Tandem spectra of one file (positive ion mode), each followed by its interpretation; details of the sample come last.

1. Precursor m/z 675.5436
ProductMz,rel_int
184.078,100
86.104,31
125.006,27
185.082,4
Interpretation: Lipid SM 32:1;O2 (C37H75N2O6P, [M+H]+); chains and positions are not fixed. This scan alone may not settle the call. Estimated probability 0.92. tR 4.5 min.
Fragment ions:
184.078 C12H10NO+

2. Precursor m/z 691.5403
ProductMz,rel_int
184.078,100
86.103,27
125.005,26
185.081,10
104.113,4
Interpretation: Ion formula probably C37H76N2O7P+. Estimated probability 0.62. tR 4.3 min.
Fragment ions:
184.078 C12H10NO+

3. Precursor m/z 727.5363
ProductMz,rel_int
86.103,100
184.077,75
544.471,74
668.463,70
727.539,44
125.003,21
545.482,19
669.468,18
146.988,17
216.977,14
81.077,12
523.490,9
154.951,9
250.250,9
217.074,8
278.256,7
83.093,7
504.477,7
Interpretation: Ion formula probably C38H77N2NaO7P+. Estimated probability 0.53. tR 4.6 min.
Fragment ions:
727.539 precursor
668.463 C35H68NNaO7P+
250.250 C15H33NNa+
184.077 C12H10NO+

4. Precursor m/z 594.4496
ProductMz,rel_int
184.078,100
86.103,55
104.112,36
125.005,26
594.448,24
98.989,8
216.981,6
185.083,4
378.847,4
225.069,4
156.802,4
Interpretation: Ion formula probably C31H65NO7P+. This scan alone may not settle the call. tR 4.2 min.

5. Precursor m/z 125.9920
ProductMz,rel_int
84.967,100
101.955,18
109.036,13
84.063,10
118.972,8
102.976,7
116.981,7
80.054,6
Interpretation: Reads as inorganic or metal-containing ion. Estimated probability 0.80. tR 4.5 min.

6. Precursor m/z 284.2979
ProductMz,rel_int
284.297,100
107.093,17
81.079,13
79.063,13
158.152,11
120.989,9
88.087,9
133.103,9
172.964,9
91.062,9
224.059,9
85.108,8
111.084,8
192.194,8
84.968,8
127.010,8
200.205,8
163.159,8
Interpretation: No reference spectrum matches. No confident formula. tR 4.2 min.

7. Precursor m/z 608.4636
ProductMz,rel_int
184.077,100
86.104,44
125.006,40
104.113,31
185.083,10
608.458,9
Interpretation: Likely the lipid PC O-24:0 (C32H66NO7P, [M+H]+). Some main peaks are unassigned, so the spectrum may be mixed. tR 4.4 min.

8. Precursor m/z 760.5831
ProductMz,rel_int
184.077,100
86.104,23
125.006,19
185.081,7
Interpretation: C42H83NO8P+; most likely C42H82NO8P as [M+H]+. No structure assigned. This scan alone may not settle the call. Estimated probability 0.88. tR 4.4 min.
Fragment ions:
184.077 C12H10NO+

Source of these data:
Species: Mus musculus
Instrument: impact
Extract: organic (dichloromethane:methanol 3:1)
Treatment: uninfected control
Material: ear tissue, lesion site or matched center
Time: 8 weeks post-infection
Data set: Leishmania major ear infection Apr 2017
